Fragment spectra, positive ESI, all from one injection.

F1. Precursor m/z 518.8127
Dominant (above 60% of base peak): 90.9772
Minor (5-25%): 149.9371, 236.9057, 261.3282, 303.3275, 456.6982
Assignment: Reads as inorganic or metal-containing ion. RT = 7.6 min

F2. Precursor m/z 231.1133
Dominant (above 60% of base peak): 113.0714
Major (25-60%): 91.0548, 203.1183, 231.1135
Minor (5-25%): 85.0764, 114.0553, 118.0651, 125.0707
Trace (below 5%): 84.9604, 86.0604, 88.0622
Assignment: C13H15N2O2+; most likely C13H14N2O2 as [M+H]+. No structure assigned. RT = 7.9 min.
Fragment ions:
  231.1135 = precursor
  203.1183 = C12H15N2O+ (loss of CO)
  125.0707 = C6H9N2O+
  118.0651 = C8H8N+
  114.0553 = C5H8NO2+
  113.0714 = C5H9N2O+
  91.0548 = C7H7+
  86.0604 = C4H8NO+
  85.0764 = C4H9N2+

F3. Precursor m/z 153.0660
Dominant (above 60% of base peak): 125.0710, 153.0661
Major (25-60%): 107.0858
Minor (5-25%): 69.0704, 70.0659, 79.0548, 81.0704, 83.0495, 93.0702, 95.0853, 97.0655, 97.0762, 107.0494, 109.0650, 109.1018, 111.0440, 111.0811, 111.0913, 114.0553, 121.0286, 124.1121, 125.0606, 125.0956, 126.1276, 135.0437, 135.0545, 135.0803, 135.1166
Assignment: The ion is C7H9N2O2+. RT = 8.1 min

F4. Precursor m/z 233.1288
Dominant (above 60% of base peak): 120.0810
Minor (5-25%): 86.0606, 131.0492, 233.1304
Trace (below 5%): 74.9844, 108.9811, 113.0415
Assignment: C13H17N2O2+; most likely C13H16N2O2 as [M+H]+. No structure assigned. RT = 8.9 min.
Ranked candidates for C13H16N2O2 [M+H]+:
  9% NC(Cc1ccccc1)C(=O)N1CCCC1=O (in silico)
  4% 3-benzyl-1,6-dimethylpiperazine-2,5-dione, CC1C(=O)NC(Cc2ccccc2)C(=O)N1C
  87% none of these
Fragment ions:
  233.1304 = precursor
  131.0492 = C9H7O+
  120.0810 = C8H10N+
  86.0606 = C4H8NO+

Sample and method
Organism or sample type: Bacillus subtilis
Run details: treatment: sulfadimethoxine
Dataset: ChemProp2-Xenobiotic Metabolism
